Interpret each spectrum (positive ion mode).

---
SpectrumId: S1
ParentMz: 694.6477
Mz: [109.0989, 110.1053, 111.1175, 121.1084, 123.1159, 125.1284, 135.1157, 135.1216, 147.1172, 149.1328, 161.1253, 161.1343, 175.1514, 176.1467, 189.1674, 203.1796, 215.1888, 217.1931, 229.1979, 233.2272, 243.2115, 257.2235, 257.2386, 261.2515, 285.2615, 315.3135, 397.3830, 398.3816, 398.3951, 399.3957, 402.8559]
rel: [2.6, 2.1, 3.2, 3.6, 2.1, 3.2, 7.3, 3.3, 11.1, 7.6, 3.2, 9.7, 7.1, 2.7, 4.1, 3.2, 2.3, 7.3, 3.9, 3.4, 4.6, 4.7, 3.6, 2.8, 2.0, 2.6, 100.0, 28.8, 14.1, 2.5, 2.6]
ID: Tentatively SE 29:1/18:2, CCCCCC=CCC=CCCCCCCCC(=O)OC1CCC2(C)C(=CCC3C2CCC2(C)C(C(C)CCC(CC)C(C)C)CCC32)C1 or a related isomer (C47H80O2, [M+NH4]+). Likely class: Steroids and steroid derivatives. A better scan would help confirm this. Retention time: 9.7 min. Energy setting: 20.
Assigned peaks: 135.1157 = C10H15+; 147.1172 = C11H15+; 149.1328 = C11H17+; 243.2115 = C18H27+; 397.3830 = C29H49+
Candidates for C47H80O2 [M+NH4]+, with the chance of each: SE 29:1/18:2, CCCCCC=CCC=CCCCCCCCC(=O)OC1CCC2(C)C(=CCC3C2CCC2(C)C(C(C)CCC(CC)C(C)C)CCC32)C1, p=0.51; other, p=0.49

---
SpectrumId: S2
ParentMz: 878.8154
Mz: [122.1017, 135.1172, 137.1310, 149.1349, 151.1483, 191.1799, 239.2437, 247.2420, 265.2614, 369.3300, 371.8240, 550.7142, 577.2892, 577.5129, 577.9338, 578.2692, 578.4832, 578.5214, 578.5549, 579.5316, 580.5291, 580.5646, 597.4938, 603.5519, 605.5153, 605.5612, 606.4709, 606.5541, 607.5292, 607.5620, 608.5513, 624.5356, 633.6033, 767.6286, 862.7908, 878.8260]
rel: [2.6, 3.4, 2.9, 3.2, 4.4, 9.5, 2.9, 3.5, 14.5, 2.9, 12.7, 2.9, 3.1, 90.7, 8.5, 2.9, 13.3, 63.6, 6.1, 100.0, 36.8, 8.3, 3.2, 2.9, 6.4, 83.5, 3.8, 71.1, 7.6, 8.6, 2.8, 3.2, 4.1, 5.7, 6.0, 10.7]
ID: Composition C55H108NO6+; not identified further. Retention time: 9.7 min. Energy setting: 20.

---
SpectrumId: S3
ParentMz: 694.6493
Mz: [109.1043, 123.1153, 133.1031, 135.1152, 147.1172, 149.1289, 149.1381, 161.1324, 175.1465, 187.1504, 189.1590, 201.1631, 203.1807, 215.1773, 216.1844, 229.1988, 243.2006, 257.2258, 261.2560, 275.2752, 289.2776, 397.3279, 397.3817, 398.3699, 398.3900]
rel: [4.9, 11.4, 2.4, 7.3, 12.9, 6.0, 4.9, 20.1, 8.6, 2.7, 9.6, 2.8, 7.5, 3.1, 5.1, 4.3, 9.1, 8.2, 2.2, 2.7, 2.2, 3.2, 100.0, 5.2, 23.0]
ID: Tentatively SE 29:1/18:2, CCCCCC=CCC=CCCCCCCCC(=O)OC1CCC2(C)C(=CCC3C2CCC2(C)C(C(C)CCC(CC)C(C)C)CCC32)C1 or a related isomer (C47H80O2, [M+NH4]+). Likely class: Steroids and steroid derivatives. A better scan would help confirm this. Retention time: 9.8 min. Energy setting: 20.
Assigned peaks: 147.1172 = C11H15+; 161.1324 = C12H17+; 203.1807 = C15H23+; 257.2258 = C19H29+; 397.3817 = C29H49+
Candidates for C47H80O2 [M+NH4]+, with the chance of each: SE 29:1/18:2, CCCCCC=CCC=CCCCCCCCC(=O)OC1CCC2(C)C(=CCC3C2CCC2(C)C(C(C)CCC(CC)C(C)C)CCC32)C1, p=0.51; other, p=0.49

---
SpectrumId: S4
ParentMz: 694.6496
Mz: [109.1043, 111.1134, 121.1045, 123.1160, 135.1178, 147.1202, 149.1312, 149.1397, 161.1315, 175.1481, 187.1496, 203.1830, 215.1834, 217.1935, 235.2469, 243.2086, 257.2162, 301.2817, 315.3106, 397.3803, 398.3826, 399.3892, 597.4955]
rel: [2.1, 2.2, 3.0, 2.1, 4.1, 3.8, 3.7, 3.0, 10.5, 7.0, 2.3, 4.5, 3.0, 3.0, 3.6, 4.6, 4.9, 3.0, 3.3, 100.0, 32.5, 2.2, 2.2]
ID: Tentatively SE 29:1/18:2, CCCCCC=CCC=CCCCCCCCC(=O)OC1CCC2(C)C(=CCC3C2CCC2(C)C(C(C)CCC(CC)C(C)C)CCC32)C1 or a related isomer (C47H80O2, [M+NH4]+). Likely class: Steroids and steroid derivatives. Retention time: 9.8 min. Energy setting: 20.
Assigned peaks: 135.1178 = C10H15+; 161.1315 = C12H17+; 175.1481 = C13H19+; 397.3803 = C29H49+
Candidates for C47H80O2 [M+NH4]+, with the chance of each: SE 29:1/18:2, CCCCCC=CCC=CCCCCCCCC(=O)OC1CCC2(C)C(=CCC3C2CCC2(C)C(C(C)CCC(CC)C(C)C)CCC32)C1, p=0.53; other, p=0.47

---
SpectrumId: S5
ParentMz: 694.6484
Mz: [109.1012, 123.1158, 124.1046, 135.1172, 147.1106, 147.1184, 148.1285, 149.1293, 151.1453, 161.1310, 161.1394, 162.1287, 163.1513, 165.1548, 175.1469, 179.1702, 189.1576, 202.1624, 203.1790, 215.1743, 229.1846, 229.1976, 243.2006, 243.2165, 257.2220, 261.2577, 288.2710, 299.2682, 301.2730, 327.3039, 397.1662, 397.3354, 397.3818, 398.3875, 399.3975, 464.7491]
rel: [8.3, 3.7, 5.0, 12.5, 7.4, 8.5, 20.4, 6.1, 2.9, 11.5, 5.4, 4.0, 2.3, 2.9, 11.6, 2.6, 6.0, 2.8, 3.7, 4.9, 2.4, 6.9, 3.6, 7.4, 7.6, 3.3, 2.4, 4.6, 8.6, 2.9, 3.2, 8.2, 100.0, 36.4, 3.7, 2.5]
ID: C47H84NO2+; most likely C47H80O2 as [M+NH4]+. No structure assigned. Likely class: Steroids and steroid derivatives. Retention time: 9.8 min. Energy setting: 20.
Assigned peaks: 109.1012 = C8H13+; 135.1172 = C10H15+; 175.1469 = C13H19+; 397.3818 = C29H49+
Candidates for C47H80O2 [M+NH4]+, with the chance of each: SE 29:1/18:2, CCCCCC=CCC=CCCCCCCCC(=O)OC1CCC2(C)C(=CCC3C2CCC2(C)C(C(C)CCC(CC)C(C)C)CCC32)C1, p=0.27; CC=C(CCC(C)C1CCC2C3CC=C4CC(OC(=O)CCCCCCCC=CCCCCCCCC)CCC4(C)C3CCC12C)C(C)C, p=0.09; CCCCCCC=CC=CCCCCCCCC(=O)OC1CCC2(C)C(=CCC3C2CCC2(C)C(C(C)CCC(CC)C(C)C)CCC32)C1, p=0.08; CCCCCCCCCC=CCCCCCCCC(=O)OC1CCC2(C)C(=CCC3C2CCC2(C)C(C(C)C=CC(C)C(C)C)CCC32)C1, p=0.06; other, p=0.50

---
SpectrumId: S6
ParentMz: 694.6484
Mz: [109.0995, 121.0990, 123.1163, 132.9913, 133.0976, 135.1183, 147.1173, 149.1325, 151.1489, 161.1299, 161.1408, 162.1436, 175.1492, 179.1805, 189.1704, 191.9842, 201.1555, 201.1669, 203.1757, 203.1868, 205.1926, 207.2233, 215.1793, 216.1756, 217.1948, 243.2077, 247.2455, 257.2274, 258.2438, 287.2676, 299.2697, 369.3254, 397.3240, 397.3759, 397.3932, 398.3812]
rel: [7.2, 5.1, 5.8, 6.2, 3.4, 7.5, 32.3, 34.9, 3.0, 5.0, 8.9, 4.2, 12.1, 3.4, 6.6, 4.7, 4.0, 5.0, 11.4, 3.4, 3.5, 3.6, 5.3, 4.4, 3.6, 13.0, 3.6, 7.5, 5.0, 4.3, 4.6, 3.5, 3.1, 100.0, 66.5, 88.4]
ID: Composition C47H84NO2+; not identified further. Likely class: Steroids and steroid derivatives. A better scan would help confirm this. Retention time: 9.8 min. Energy setting: 20.
Assigned peaks: 123.1163 = C9H15+; 147.1173 = C11H15+; 149.1325 = C11H17+; 175.1492 = C13H19+; 215.1793 = C16H23+; 216.1756 = C15H22N+; 257.2274 = C19H29+; 258.2438 = C15H32NO2+; 398.3812 = C28H48N+

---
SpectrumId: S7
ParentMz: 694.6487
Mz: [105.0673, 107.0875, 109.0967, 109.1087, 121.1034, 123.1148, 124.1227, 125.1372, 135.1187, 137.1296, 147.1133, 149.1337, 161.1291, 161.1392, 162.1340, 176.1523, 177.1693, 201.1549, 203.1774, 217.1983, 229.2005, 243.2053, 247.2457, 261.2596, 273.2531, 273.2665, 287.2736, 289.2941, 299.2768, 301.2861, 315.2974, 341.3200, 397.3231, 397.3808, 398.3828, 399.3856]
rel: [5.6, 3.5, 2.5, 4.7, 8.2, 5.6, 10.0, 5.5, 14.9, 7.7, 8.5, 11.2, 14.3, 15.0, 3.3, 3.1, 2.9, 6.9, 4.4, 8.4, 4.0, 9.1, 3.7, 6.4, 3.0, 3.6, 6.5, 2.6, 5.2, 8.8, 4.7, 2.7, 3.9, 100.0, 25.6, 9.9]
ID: C47H84NO2+; most likely C47H80O2 as [M+NH4]+. No structure assigned. Likely class: Steroids and steroid derivatives. Retention time: 9.8 min. Energy setting: 20.
Assigned peaks: 149.1337 = C11H17+; 261.2596 = C19H33+; 287.2736 = C21H35+; 397.3808 = C29H49+
Candidates for C47H80O2 [M+NH4]+, with the chance of each: SE 29:1/18:2, CCCCCC=CCC=CCCCCCCCC(=O)OC1CCC2(C)C(=CCC3C2CCC2(C)C(C(C)CCC(CC)C(C)C)CCC32)C1, p=0.20; CCCCCCC=CC=CCCCCCCCC(=O)OC1CCC2(C)C(=CCC3C2CCC2(C)C(C(C)CCC(CC)C(C)C)CCC32)C1, p=0.12; CC=C(CCC(C)C1CCC2C3CC=C4CC(OC(=O)CCCCCCCC=CCCCCCCCC)CCC4(C)C3CCC12C)C(C)C, p=0.09; CCCCCC1CC1CC1CC1CCCCCCCC(=O)OC1CCC2(C)C(=CCC3C2CCC2(C)C(C(C)CCCC(C)C)CCC32)C1, p=0.07; other, p=0.52

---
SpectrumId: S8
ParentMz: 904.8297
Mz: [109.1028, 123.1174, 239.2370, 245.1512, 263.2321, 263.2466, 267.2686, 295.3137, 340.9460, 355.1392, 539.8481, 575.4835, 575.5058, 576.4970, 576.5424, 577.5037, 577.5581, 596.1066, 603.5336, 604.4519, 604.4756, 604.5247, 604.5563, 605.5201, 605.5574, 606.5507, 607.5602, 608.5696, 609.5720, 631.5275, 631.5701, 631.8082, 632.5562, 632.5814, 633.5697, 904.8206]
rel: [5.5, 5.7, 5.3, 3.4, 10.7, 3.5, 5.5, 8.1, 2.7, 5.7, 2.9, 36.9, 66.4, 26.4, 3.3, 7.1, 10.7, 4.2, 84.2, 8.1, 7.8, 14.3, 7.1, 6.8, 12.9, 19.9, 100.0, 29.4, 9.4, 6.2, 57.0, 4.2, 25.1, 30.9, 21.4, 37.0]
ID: Composition C57H110NO6+; not identified further. Likely class: Glycerolipids. Retention time: 9.8 min. Energy setting: 20.
Assigned peaks: 123.1174 = C9H15+; 239.2370 = C16H31O+; 267.2686 = C18H35O+; 575.5058 = C37H67O4+; 576.4970 = C36H66NO4+; 577.5581 = C38H73O3+; 603.5336 = C39H71O4+; 604.5563 = C35H74NO6+; 606.5507 = C38H72NO4+; 631.5701 = C41H75O4+; 632.5562 = C40H74NO4+; 632.5814 = C37H78NO6+

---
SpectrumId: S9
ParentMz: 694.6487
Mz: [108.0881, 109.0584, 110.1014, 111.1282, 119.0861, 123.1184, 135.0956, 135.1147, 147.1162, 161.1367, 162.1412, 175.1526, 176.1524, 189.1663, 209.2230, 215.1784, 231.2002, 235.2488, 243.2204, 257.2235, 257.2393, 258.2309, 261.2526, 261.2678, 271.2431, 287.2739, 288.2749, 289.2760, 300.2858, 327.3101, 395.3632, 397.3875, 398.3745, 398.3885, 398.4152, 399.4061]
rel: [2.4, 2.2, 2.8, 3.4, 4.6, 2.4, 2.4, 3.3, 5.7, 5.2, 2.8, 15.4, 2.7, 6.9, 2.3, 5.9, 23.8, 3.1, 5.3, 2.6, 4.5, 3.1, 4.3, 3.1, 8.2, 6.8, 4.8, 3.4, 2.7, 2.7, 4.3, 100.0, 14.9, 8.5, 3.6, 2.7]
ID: Composition C47H84NO2+; not identified further. A better scan would help confirm this. Much of the strong signal is not assigned to this ion. Retention time: 9.8 min. Energy setting: 20.

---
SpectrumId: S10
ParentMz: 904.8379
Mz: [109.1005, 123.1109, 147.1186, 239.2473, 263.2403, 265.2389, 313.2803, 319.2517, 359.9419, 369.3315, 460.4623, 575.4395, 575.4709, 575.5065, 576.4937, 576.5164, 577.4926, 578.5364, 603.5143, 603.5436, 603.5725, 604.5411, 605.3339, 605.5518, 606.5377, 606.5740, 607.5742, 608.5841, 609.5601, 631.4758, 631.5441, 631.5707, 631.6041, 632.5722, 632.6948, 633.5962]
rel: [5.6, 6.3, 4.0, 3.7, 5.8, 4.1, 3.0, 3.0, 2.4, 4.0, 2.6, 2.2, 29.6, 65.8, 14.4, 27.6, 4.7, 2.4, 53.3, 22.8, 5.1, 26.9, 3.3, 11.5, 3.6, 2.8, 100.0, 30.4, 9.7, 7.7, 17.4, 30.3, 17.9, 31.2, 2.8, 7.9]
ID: Composition C57H110NO6+; not identified further. A better scan would help confirm this. Retention time: 9.8 min. Energy setting: 20.

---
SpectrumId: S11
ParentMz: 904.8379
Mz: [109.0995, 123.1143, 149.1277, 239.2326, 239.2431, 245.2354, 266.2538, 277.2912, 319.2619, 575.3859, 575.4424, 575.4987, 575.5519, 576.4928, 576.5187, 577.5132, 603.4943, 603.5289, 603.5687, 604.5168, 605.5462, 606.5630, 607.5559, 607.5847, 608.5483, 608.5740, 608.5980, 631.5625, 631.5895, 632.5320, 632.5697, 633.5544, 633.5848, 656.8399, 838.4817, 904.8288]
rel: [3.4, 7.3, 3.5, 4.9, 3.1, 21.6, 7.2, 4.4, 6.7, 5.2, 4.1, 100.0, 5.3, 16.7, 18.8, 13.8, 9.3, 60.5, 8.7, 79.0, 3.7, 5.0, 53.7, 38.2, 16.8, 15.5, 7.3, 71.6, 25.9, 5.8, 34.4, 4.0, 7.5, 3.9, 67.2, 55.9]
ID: Ion formula probably C57H110NO6+. Likely class: Glycerolipids. Retention time: 9.8 min. Energy setting: 20.
Assigned peaks: 277.2912 = C20H37+; 319.2619 = C21H35O2+; 575.4987 = C37H67O4+; 576.5187 = C33H70NO6+; 603.5687 = C40H75O3+; 608.5980 = C39H78NO3+; 631.5625 = C41H75O4+; 631.5895 = C38H79O6+; 633.5848 = C41H77O4+; 904.8288 = C57H110NO6+ precursor

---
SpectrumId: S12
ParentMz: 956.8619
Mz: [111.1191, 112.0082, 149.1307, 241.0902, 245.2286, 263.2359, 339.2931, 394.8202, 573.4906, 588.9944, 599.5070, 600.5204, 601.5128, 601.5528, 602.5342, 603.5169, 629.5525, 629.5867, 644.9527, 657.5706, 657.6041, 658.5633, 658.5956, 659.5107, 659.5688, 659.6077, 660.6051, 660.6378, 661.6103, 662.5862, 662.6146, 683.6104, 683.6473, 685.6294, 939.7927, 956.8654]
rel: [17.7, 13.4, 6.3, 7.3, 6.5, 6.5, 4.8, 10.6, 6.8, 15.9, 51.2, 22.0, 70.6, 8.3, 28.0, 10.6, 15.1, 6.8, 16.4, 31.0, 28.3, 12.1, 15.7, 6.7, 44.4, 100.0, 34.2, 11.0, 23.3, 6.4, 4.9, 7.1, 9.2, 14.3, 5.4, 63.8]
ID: Ion formula probably C61H114NO6+. Likely class: Glycerolipids. Retention time: 9.9 min. Energy setting: 20.
Assigned peaks: 263.2359 = C18H31O+; 573.4906 = C37H65O4+; 599.5070 = C39H67O4+; 600.5204 = C35H70NO6+; 601.5528 = C40H73O3+; 602.5342 = C35H72NO6+; 629.5525 = C41H73O4+; 629.5867 = C42H77O3+; 657.6041 = C40H81O6+; 658.5956 = C39H80NO6+; 685.6294 = C42H85O6+; 956.8654 = C61H114NO6+ precursor

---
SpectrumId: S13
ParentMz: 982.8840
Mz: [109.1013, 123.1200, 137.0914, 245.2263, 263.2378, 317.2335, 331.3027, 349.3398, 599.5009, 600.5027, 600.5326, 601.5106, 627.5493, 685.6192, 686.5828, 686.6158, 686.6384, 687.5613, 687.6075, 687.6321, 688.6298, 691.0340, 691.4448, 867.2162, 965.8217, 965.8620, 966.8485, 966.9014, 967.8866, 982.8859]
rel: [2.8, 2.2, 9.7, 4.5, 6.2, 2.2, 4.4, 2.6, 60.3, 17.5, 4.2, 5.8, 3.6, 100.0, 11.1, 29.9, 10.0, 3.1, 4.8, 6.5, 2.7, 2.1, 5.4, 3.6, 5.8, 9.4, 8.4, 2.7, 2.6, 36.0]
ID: Composition C63H116NO6+; not identified further. Likely class: Glycerolipids. A better scan would help confirm this. Retention time: 9.9 min. Energy setting: 20.
Assigned peaks: 245.2263 = C18H29+; 263.2378 = C18H31O+; 599.5009 = C39H67O4+; 600.5326 = C39H70NO3+; 687.6321 = C45H83O4+; 966.8485 = C62H112NO6+; 982.8859 = C63H116NO6+ precursor

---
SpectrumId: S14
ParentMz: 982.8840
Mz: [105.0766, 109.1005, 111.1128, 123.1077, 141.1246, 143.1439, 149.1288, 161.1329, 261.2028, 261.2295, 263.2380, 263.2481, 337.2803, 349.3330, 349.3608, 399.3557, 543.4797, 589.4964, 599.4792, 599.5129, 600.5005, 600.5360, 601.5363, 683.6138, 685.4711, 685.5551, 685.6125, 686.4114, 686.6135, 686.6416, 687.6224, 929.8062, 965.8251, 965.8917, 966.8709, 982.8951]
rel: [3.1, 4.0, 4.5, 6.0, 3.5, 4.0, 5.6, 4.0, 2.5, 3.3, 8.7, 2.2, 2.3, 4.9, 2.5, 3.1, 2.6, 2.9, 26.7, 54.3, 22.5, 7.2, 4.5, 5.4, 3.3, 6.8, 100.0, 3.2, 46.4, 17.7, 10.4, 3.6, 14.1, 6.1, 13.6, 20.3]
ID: Composition C63H116NO6+; not identified further. Likely class: Glycerolipids. A better scan would help confirm this. Retention time: 9.9 min. Energy setting: 20.
Assigned peaks: 263.2380 = C18H31O+; 600.5005 = C38H66NO4+; 600.5360 = C39H70NO3+; 601.5363 = C36H73O6+; 683.6138 = C42H83O6+; 685.6125 = C45H81O4+; 686.6416 = C45H84NO3+

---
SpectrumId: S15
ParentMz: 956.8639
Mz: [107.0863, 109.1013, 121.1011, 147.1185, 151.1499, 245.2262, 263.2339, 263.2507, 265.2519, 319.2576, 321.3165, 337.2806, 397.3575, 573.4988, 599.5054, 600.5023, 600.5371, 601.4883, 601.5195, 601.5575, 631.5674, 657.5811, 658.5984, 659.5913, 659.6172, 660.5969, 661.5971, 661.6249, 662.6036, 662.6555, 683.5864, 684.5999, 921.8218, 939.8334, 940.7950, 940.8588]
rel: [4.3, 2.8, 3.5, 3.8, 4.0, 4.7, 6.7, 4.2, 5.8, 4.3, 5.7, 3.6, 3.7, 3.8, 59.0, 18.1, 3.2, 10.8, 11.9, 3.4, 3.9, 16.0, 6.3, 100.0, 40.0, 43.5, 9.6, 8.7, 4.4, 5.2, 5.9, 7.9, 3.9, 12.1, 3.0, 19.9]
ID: Composition C61H114NO6+; not identified further. Likely class: Glycerolipids. Retention time: 9.9 min. Energy setting: 20.
Assigned peaks: 107.0863 = C8H11+; 245.2262 = C18H29+; 265.2519 = C18H33O+; 321.3165 = C22H41O+; 599.5054 = C39H67O4+; 600.5023 = C38H66NO4+; 601.5195 = C39H69O4+; 657.5811 = C43H77O4+; 658.5984 = C39H80NO6+; 659.6172 = C40H83O6+; 662.6555 = C47H84N+; 939.8334 = C61H111O6+

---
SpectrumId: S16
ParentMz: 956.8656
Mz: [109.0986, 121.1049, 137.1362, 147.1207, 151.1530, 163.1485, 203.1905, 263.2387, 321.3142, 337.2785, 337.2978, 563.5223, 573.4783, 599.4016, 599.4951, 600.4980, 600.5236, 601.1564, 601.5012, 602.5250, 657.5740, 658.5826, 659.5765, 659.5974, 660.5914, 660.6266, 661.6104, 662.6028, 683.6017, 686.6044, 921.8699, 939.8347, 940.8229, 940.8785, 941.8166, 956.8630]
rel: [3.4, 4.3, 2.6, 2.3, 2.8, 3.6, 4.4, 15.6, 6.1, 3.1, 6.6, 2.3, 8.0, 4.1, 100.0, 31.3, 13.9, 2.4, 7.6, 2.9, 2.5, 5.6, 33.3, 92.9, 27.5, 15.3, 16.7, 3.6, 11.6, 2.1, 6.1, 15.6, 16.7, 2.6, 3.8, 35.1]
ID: Composition C61H114NO6+; not identified further. Likely class: Glycerolipids. A better scan would help confirm this. Retention time: 9.9 min. Energy setting: 20.
Assigned peaks: 263.2387 = C18H31O+; 321.3142 = C22H41O+; 600.5236 = C35H70NO6+; 659.5974 = C43H79O4+; 660.5914 = C42H78NO4+; 660.6266 = C43H82NO3+; 661.6104 = C43H81O4+; 683.6017 = C45H79O4+; 939.8347 = C61H111O6+; 956.8630 = C61H114NO6+ precursor

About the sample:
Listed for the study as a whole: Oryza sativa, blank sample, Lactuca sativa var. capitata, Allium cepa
MS platform: Waters Xevo G2 Q-Tof
Run details: cultivar: Nanbu komugi; tissue: Endosperm; organism: Triticum aestivum
Data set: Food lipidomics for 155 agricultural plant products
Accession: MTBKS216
